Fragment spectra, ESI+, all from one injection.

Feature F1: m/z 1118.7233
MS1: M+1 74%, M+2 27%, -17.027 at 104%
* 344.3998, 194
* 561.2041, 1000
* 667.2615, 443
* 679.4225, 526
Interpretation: Ion formula probably C60H96N9O11+. This ion alone may not settle the call. Much of the strong signal is not assigned to this ion. RT 13.8 min. Collision energy 35.

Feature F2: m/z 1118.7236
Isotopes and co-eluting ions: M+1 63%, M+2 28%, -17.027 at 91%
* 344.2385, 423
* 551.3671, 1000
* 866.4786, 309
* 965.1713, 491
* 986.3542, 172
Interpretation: Ion formula probably C60H96N9O11+. This ion alone may not settle the call. Much of the strong signal is not assigned to this ion. RT 13.9 min. Collision energy 35.

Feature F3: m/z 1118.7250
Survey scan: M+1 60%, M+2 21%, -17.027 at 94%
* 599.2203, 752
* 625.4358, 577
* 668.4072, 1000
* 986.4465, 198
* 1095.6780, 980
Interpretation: Ion formula probably C60H96N9O11+. This ion alone may not settle the call. Much of the strong signal is not assigned to this ion. RT 13.9 min. Collision energy 35.

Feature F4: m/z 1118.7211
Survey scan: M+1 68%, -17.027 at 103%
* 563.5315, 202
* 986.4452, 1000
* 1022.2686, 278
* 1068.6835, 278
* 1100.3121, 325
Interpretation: Ion formula probably C60H96N9O11+. This ion alone may not settle the call. Much of the strong signal is not assigned to this ion. RT 13.9 min. Collision energy 35.

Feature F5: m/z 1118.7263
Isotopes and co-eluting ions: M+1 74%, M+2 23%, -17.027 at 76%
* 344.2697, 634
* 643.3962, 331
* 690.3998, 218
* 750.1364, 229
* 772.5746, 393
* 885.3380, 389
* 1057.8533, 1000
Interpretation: Ion formula probably C60H96N9O11+. This ion alone may not settle the call. Much of the strong signal is not assigned to this ion. RT 14.0 min. Collision energy 35.

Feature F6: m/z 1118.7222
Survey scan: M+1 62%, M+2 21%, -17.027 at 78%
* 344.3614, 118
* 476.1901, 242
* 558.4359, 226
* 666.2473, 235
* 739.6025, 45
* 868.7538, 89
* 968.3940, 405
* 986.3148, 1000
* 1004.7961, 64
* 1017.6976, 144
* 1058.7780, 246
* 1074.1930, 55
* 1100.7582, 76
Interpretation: Ion formula probably C60H96N9O11+. This ion alone may not settle the call. Much of the strong signal is not assigned to this ion. RT 14.0 min. Collision energy 35.

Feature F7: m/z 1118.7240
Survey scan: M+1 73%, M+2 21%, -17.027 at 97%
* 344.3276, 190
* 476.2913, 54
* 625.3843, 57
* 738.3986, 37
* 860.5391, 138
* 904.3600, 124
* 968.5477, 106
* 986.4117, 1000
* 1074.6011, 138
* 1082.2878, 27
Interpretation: Ion formula probably C60H96N9O11+. This ion alone may not settle the call. Much of the strong signal is not assigned to this ion. RT 14.1 min. Collision energy 35.

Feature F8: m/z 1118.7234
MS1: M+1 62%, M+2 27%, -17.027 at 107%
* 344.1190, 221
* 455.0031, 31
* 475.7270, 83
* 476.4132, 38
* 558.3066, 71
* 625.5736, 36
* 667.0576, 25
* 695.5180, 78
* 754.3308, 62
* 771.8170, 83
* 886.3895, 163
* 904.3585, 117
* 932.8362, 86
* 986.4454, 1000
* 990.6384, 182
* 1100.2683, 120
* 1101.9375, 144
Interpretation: Ion formula probably C60H96N9O11+. This ion alone may not settle the call. Much of the strong signal is not assigned to this ion. RT 14.1 min. Collision energy 35.

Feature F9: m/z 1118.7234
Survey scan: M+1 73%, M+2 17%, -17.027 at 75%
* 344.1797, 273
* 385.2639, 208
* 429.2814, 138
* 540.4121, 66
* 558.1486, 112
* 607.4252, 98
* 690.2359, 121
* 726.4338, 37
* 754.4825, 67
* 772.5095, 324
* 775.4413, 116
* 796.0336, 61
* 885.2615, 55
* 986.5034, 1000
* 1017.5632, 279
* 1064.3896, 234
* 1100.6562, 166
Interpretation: Ion formula probably C60H96N9O11+. This ion alone may not settle the call. Much of the strong signal is not assigned to this ion. RT 14.2 min. Collision energy 35.

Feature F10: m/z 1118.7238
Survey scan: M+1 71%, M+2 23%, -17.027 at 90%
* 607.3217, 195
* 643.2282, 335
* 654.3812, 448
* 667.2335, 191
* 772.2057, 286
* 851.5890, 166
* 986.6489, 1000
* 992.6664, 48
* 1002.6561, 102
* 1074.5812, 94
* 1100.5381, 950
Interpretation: Tentatively Aureobasidin A, CCC(C)C1NC(=O)C2CCCN2C(=O)C(Cc2ccccc2)N(C)C(=O)C(Cc2ccccc2)NC(=O)C(C(C)C)N(C)C(=O)C(C(C)CC)OC(=O)C(C(C)(C)O)N(C)C(=O)C(CC(C)C)NC(=O)C(C(C)C)N(C)C1=O or a related isomer (C60H92N8O11, [M+NH4]+). This ion alone may not settle the call. Confidence 0.51. RT 14.2 min. Collision energy 35.

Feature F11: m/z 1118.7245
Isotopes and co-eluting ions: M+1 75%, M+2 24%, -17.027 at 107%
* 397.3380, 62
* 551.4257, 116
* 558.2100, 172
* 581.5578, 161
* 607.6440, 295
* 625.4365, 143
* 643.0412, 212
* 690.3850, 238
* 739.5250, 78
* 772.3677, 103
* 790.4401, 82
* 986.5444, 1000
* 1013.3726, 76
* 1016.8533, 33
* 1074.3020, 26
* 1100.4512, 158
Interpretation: Ion formula probably C60H96N9O11+. A better scan would help confirm this. Much of the strong signal is not assigned to this ion. RT 14.2 min. Collision energy 35.

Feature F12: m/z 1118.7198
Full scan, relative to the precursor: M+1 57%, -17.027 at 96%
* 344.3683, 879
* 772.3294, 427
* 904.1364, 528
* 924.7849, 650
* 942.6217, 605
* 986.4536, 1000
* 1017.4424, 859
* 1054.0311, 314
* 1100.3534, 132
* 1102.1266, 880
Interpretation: Ion formula probably C60H96N9O11+. A better scan would help confirm this. Much of the strong signal is not assigned to this ion. RT 14.3 min. Collision energy 35.

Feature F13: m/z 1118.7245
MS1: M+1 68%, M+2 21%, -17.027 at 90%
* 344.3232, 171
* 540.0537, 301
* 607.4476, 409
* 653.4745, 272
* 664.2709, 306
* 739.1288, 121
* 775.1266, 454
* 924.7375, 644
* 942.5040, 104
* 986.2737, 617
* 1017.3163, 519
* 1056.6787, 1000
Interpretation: Ion formula probably C60H96N9O11+. A better scan would help confirm this. Much of the strong signal is not assigned to this ion. RT 14.3 min. Collision energy 35.

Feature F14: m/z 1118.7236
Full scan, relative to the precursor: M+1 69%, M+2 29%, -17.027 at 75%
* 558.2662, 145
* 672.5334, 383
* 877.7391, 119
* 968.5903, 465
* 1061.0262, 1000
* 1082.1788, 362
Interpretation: Ion formula probably C60H96N9O11+. A better scan would help confirm this. Much of the strong signal is not assigned to this ion. RT 14.3 min. Collision energy 35.

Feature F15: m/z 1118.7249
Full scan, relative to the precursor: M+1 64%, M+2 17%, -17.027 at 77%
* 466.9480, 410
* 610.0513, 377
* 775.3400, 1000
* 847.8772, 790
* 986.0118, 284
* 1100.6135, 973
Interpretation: Ion formula probably C60H96N9O11+. A better scan would help confirm this. Much of the strong signal is not assigned to this ion. RT 14.4 min. Collision energy 35.

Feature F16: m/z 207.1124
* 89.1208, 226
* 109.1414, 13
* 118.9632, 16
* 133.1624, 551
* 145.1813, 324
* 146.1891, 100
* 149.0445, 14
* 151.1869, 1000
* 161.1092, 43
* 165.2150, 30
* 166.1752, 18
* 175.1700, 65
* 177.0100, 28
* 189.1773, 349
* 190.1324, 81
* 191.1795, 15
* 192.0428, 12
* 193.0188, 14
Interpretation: Ion formula probably C11H15N2O2+. This ion alone may not settle the call. Much of the strong signal is not assigned to this ion. RT 14.6 min. Collision energy 35.

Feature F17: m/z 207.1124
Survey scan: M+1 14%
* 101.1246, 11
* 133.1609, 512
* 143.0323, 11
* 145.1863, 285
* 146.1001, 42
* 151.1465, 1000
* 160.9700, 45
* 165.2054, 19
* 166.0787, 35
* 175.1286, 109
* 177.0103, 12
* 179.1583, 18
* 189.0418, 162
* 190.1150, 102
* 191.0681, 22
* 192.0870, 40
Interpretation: Ion formula probably C11H15N2O2+. This ion alone may not settle the call. Much of the strong signal is not assigned to this ion. RT 14.6 min. Collision energy 35.

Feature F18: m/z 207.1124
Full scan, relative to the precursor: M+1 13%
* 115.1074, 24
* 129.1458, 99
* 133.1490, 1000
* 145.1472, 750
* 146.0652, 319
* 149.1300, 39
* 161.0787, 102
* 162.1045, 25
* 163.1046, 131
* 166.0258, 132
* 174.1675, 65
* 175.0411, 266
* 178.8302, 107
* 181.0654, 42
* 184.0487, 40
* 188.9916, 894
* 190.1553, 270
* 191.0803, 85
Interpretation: Ion formula probably C11H15N2O2+. This ion alone may not settle the call. Much of the strong signal is not assigned to this ion. RT 14.6 min. Collision energy 35.

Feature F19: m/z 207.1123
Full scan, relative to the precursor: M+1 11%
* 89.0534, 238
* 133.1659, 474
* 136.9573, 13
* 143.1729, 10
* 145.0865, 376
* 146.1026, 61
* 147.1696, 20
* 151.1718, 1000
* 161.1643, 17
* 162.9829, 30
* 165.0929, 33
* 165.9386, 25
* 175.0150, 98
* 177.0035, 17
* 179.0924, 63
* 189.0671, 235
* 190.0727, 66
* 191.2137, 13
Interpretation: Ion formula probably C11H15N2O2+. This ion alone may not settle the call. Much of the strong signal is not assigned to this ion. RT 14.6 min. Collision energy 35.

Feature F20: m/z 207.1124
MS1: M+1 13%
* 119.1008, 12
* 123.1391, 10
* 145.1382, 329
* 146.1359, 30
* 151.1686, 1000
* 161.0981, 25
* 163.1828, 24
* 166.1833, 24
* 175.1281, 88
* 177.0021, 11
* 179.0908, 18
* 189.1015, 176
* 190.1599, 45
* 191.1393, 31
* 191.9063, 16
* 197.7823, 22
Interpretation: Precursor loses H2O to 189.1015. Ion formula probably C11H15N2O2+. This ion alone may not settle the call. Much of the strong signal is not assigned to this ion. RT 14.7 min. Collision energy 35.

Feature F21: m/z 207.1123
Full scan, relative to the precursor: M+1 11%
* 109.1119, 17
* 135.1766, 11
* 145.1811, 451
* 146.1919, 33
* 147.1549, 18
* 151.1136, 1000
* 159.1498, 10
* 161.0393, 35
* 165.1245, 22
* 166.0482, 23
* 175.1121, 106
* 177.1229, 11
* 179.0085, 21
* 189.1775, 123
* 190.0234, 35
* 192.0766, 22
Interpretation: Ion formula probably C11H15N2O2+. This ion alone may not settle the call. Much of the strong signal is not assigned to this ion. RT 14.7 min. Collision energy 35.

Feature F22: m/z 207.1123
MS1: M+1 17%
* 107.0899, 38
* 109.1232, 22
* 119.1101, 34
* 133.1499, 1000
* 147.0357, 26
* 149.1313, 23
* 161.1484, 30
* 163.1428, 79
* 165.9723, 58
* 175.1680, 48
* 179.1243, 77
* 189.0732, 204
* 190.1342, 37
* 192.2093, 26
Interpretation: Ion formula probably C11H15N2O2+. This ion alone may not settle the call. Much of the strong signal is not assigned to this ion. RT 14.7 min. Collision energy 35.

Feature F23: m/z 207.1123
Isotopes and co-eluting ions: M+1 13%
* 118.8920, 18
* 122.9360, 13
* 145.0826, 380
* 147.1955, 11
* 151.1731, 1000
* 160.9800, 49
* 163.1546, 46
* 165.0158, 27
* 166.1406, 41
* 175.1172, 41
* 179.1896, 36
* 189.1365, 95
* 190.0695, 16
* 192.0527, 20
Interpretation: Ion formula probably C11H15N2O2+. This ion alone may not settle the call. Much of the strong signal is not assigned to this ion. RT 14.8 min. Collision energy 35.

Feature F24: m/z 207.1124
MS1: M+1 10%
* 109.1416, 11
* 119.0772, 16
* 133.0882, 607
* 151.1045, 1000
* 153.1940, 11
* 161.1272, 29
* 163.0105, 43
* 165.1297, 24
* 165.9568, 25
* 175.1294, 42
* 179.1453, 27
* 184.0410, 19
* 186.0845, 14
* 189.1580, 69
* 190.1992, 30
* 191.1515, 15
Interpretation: Ion formula probably C11H15N2O2+. This ion alone may not settle the call. Much of the strong signal is not assigned to this ion. RT 14.8 min. Collision energy 35.

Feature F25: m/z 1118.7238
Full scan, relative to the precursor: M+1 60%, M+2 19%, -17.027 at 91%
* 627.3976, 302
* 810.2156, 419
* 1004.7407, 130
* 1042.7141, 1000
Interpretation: Ion formula probably C60H96N9O11+. This ion alone may not settle the call. RT 14.8 min. Collision energy 35.

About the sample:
Source given for the study: Brassica oleracea var. capitata
Instrument: LTQ-FT (Thermo Fisher Scientific)
Run details: organism: Brassica oleracea var. capitata; tissue: leaf; cultivar: Teruyoshi
Title: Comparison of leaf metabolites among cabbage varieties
